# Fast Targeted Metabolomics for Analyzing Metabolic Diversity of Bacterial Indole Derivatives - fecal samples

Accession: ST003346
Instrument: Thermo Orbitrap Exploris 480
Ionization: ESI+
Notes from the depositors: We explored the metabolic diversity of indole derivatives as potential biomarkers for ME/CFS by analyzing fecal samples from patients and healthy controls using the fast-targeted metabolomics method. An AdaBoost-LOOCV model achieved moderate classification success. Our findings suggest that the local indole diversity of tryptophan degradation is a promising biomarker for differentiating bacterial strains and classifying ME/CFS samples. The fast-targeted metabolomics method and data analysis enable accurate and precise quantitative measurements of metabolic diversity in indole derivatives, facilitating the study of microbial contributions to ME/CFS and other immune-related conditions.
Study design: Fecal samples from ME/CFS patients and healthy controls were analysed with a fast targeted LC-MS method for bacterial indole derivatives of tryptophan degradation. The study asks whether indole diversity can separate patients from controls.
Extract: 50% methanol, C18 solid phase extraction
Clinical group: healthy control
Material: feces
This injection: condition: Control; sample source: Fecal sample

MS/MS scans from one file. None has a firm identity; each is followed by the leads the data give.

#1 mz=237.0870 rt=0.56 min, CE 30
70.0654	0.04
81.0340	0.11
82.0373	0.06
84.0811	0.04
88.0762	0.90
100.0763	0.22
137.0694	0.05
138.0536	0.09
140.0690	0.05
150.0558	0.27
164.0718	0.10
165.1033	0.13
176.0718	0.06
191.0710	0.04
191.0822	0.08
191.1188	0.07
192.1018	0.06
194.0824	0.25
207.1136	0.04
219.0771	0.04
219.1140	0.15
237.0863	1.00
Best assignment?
Neutral losses: HNCO to 194.0824. By mass alone: 165.1033 C9H13N2O+, 100.0763 C5H10NO+, 88.0762 C4H10NO+.

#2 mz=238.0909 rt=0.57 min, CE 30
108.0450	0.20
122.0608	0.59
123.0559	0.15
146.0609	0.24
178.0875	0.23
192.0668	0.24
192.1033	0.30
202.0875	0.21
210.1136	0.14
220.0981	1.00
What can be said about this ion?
By mass alone: 122.0608 C7H8NO+, 108.0450 C6H6NO+.

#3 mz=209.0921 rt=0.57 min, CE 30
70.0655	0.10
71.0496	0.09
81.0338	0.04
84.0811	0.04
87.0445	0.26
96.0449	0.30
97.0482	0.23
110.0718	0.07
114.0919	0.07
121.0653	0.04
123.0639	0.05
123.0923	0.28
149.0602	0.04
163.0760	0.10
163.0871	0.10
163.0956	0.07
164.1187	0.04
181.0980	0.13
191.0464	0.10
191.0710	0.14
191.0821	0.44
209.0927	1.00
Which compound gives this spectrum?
Neutral losses: H2O to 191.0821, CO to 181.0980, CH2O2 to 163.0871, C3H2O3 to 123.0923. Ion C10H13N2O3+, likely [M+H]+ of C10H12N2O3; structure open.
